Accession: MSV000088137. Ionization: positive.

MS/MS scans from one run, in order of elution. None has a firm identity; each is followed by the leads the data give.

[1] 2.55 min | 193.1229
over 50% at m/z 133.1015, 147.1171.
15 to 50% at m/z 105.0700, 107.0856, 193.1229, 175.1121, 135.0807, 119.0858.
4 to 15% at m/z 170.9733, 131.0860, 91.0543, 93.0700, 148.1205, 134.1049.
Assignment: C12H17O2+; most likely C12H16O2 as [M+H]+. No structure assigned. (p = 0.88).
Peak formulas, by exact mass: 193.1229: C12H17O2+ (precursor); 175.1121: C12H15O+ loss of H2O; 147.1171: C11H15+ loss of CH2O2; 135.0807: C9H11O+ loss of C3H6O; 133.1015: C10H13+ loss of C2H4O2; 131.0860: C10H11+ loss of C2H6O2; 119.0858: C9H11+ loss of C3H6O2; 107.0856: C8H11+ loss of C4H6O2; 105.0700: C8H9+ loss of C4H8O2; 93.0700: C7H9+ loss of C5H8O2; 91.0543: C7H7+ loss of C5H10O2

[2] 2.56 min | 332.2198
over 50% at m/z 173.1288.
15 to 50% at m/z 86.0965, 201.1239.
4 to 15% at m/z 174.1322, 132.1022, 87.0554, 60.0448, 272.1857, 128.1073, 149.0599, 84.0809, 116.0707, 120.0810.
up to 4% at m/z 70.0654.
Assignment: [M+H]+ of C15H29N3O5; a weak lead is Ser-Ile-Leu, CCC(C)C(NC(=O)C(N)CO)C(=O)NC(CC(C)C)C(=O)O or something close to it. Class: Carboxylic acids and derivatives. (p = 0.51).
Peak formulas, by exact mass: 272.1857: C14H26NO4+ loss of CH4N2O; 201.1239: C9H17N2O3+ loss of C6H13NO2; 173.1288: C8H17N2O2+ loss of C7H13NO3; 149.0599: C9H9O2+ loss of C6H21N3O3; 132.1022: C6H14NO2+; 128.1073: C7H14NO+; 120.0810: C8H10N+; 116.0707: C5H10NO2+; 87.0554: C3H7N2O+; 86.0965: C5H12N+; 84.0809: C5H10N+; 60.0448: C2H6NO+
Chance of each structure for C15H29N3O5 [M+H]+: 0.16 Ser-Ile-Ile, CCC(C)C(NC(=O)C(NC(=O)C(N)CO)C(C)CC)C(=O)O; 0.10 Ser-Ile-Leu, CCC(C)C(NC(=O)C(N)CO)C(=O)NC(CC(C)C)C(=O)O; 0.04 Ser-Leu-Leu, CC(C)CC(NC(=O)C(CC(C)C)NC(=O)C(N)CO)C(=O)O; 0.04 Ser-Leu-Ile, CCC(C)C(NC(=O)C(CC(C)C)NC(=O)C(N)CO)C(=O)O; 0.66 other

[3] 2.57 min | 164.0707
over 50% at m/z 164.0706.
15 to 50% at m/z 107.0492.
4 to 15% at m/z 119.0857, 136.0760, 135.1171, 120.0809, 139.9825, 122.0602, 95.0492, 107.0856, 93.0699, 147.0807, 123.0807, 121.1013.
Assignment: C9H10NO2+; most likely C9H9NO2 as [M+H]+. No structure assigned. (p = 0.73).
Peak formulas, by exact mass: 164.0706: C9H10NO2+ (precursor); 136.0760: C8H10NO+ loss of CO; 122.0602: C7H8NO+ loss of C2H2O; 120.0809: C8H10N+ loss of CO2; 107.0492: C7H7O+ loss of C2H3NO; 95.0492: C6H7O+ loss of C3H3NO; 93.0699: C7H9+ loss of C2HNO2
Chance of each structure for C9H9NO2 [M+H]+: 0.11 O=CNC=Cc1ccc(O)cc1; 0.09 4-phenyl-1,3-oxazolidin-2-one, O=C1NC(c2ccccc2)CO1; 0.05 Cc1cc(N=C=O)cc(O)c1C (in silico); 0.75 other

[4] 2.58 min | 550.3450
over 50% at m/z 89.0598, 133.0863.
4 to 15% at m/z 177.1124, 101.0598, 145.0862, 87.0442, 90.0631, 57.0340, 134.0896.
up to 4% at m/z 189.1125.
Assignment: [M+NH4]+ of C23H48O13; a weak lead is OCCOCCOCCOCC(COCCOCCO)(COCCOCCO)COCCOCCO or something close to it. (p = 0.51).
Peak formulas, by exact mass: 177.1124: C8H17O4+; 145.0862: C7H13O3+; 133.0863: C6H13O3+; 101.0598: C5H9O2+; 89.0598: C4H9O2+; 87.0442: C4H7O2+; 57.0340: C3H5O+

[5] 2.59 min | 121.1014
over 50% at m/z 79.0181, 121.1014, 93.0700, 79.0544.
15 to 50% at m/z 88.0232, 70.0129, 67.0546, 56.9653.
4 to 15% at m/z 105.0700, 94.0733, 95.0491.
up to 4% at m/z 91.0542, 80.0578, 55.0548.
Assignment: Ion formula C9H13+; adduct and structure open. This scan alone may not settle the call.

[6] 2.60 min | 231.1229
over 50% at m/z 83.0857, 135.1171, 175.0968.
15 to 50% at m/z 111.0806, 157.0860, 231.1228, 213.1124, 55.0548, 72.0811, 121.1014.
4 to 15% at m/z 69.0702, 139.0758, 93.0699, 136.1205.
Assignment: Precursor loses H2O to 213.1124, C6H10O5 to 69.0702. Fragments with one fitting formula: 157.0860 C8H13O3+, 139.0758 C8H11O2+, 121.1014 C9H13+, 111.0806 C7H11O+, 93.0699 C7H9+, 83.0857 C6H11+, 72.0811 C4H10N+, 69.0702 C5H9+, 55.0548 C4H7+.

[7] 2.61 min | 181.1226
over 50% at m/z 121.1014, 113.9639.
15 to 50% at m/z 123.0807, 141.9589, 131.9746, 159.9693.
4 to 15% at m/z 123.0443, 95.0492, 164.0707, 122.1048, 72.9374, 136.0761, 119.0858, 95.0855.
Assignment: C11H17O2+; most likely C11H16O2 as [M+H]+. No structure assigned. Much of the strong signal is not assigned to this ion.

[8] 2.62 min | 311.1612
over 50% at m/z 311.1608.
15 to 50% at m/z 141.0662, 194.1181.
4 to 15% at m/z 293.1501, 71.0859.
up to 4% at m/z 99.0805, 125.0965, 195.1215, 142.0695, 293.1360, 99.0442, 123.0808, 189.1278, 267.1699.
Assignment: C15H23N2O5+; most likely C15H22N2O5 as [M+H]+. No structure assigned. This scan alone may not settle the call. (p = 0.70).
Peak formulas, by exact mass: 311.1608: C15H23N2O5+ (precursor); 293.1501: C15H21N2O4+ loss of H2O; 267.1699: C14H23N2O3+ loss of CO2; 194.1181: C11H16NO2+ loss of C4H7NO3; 189.1278: C13H17O+ loss of C2H6N2O4; 141.0662: C6H9N2O2+ loss of C9H14O3; 125.0965: C8H13O+ loss of C7H10N2O4; 123.0808: C8H11O+ loss of C7H12N2O4; 99.0805: C6H11O+; 99.0442: C5H7O2+; 71.0859: C5H11+

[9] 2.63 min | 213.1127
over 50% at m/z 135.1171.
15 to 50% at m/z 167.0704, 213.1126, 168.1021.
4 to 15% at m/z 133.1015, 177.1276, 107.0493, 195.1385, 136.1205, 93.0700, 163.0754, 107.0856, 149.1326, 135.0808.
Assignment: C11H17O4+; most likely C11H16O4 as [M+H]+. No structure assigned. (p = 0.89).
Peak formulas, by exact mass: 213.1126: C11H17O4+ (precursor); 167.0704: C9H11O3+ loss of C2H6O; 163.0754: C10H11O2+ loss of CH6O2; 135.1171: C10H15+ loss of CH2O4; 135.0808: C9H11O+ loss of C2H6O3; 133.1015: C10H13+ loss of CH4O4; 107.0856: C8H11+ loss of C3H6O4; 107.0493: C7H7O+ loss of C4H10O3; 93.0700: C7H9+ loss of C4H8O4
Chance of each structure for C11H16O4 [M+H]+: 0.15 4-(3-hydroxypropyl)-2,6-dimethoxyphenol, COc1cc(CCCO)cc(OC)c1O; 0.85 other

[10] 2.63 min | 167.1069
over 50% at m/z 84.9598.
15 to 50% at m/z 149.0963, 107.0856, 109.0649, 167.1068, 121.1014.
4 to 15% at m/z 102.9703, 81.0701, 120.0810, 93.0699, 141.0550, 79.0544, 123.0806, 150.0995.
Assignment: Ion formula C10H15O2+; adduct and structure open. (p = 1.00).
Peak formulas, by exact mass: 167.1068: C10H15O2+ (precursor); 149.0963: C10H13O+ loss of H2O; 123.0806: C8H11O+ loss of C2H4O; 121.1014: C9H13+ loss of CH2O2; 109.0649: C7H9O+ loss of C3H6O; 107.0856: C8H11+ loss of C2H4O2; 93.0699: C7H9+ loss of C3H6O2; 81.0701: C6H9+ loss of C4H6O2; 79.0544: C6H7+ loss of C4H8O2

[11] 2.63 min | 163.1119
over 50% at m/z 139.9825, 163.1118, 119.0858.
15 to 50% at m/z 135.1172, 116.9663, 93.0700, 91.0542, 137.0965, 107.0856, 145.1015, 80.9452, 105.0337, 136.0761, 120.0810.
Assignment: Precursor loses H2O to 145.1015, CO to 135.1172. Fragments with one fitting formula: 145.1015 C11H13+, 137.0965 C9H13O+, 135.1172 C10H15+, 120.0810 C8H10N+, 119.0858 C9H11+, 107.0856 C8H11+, 93.0700 C7H9+, 91.0542 C7H7+. Often a marker: 120.0810 (phenylalanine immonium), 91.0542 (benzyl or tropylium); isomers are possible.

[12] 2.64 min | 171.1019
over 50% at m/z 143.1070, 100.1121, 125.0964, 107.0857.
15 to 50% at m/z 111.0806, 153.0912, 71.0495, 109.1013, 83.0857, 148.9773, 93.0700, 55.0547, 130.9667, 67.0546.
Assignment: Precursor loses CO to 143.1070, CH2O2 to 125.0964, C2H4O2 to 111.0806, CH2O2 + H2O to 107.0857. Fragments with one fitting formula: 143.1070 C8H15O2+, 125.0964 C8H13O+, 111.0806 C7H11O+, 109.1013 C8H13+, 107.0857 C8H11+, 93.0700 C7H9+, 83.0857 C6H11+, 71.0495 C4H7O+, 67.0546 C5H7+, 55.0547 C4H7+.

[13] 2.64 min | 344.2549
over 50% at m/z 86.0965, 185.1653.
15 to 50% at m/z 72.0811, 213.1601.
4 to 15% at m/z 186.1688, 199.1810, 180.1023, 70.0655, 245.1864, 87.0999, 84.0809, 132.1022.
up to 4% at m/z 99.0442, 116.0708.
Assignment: [M+H]+ of C17H33N3O4; a weak lead is Val-Leu-Ile, CCC(C)C(NC(=O)C(CC(C)C)NC(=O)C(N)C(C)C)C(=O)O or something close to it. (p = 0.51).
Peak formulas, by exact mass: 245.1864: C12H25N2O3+ loss of C5H9NO; 213.1601: C11H21N2O2+ loss of C6H13NO2; 199.1810: C11H23N2O+ loss of C6H11NO3; 185.1653: C10H21N2O+ loss of C7H13NO3; 180.1023: C10H14NO2+ loss of C7H20N2O2; 132.1022: C6H14NO2+; 86.0965: C5H12N+; 84.0809: C5H10N+; 72.0811: C4H10N+; 70.0655: C4H8N+
Chance of each structure for C17H33N3O4 [M+H]+: 0.06 Val-Ile-Ile, CCC(C)C(NC(=O)C(NC(=O)C(N)C(C)C)C(C)CC)C(=O)O; 0.04 Val-Ile-Leu, CCC(C)C(NC(=O)C(N)C(C)C)C(=O)NC(CC(C)C)C(=O)O; 0.03 Val-Leu-Ile, CCC(C)C(NC(=O)C(CC(C)C)NC(=O)C(N)C(C)C)C(=O)O; 0.87 other

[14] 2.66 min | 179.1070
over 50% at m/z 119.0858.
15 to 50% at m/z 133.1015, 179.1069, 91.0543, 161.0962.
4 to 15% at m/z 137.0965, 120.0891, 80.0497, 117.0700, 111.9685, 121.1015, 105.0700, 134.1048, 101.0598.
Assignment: C11H15O2+; most likely C11H14O2 as [M+H]+. No structure assigned. (p = 0.76).
Peak formulas, by exact mass: 179.1069: C11H15O2+ (precursor); 161.0962: C11H13O+ loss of H2O; 137.0965: C9H13O+ loss of C2H2O; 133.1015: C10H13+ loss of CH2O2; 121.1015: C9H13+ loss of C2H2O2; 119.0858: C9H11+ loss of C2H4O2; 117.0700: C9H9+ loss of C2H6O2; 105.0700: C8H9+ loss of C3H6O2; 101.0598: C5H9O2+ loss of C6H6; 91.0543: C7H7+ loss of C4H8O2

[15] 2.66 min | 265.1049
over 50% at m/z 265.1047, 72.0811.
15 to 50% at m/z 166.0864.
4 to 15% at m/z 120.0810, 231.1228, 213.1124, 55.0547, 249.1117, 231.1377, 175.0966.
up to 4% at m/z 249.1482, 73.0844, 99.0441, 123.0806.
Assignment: Ion formula probably C12H18NaO5+. This scan alone may not settle the call.
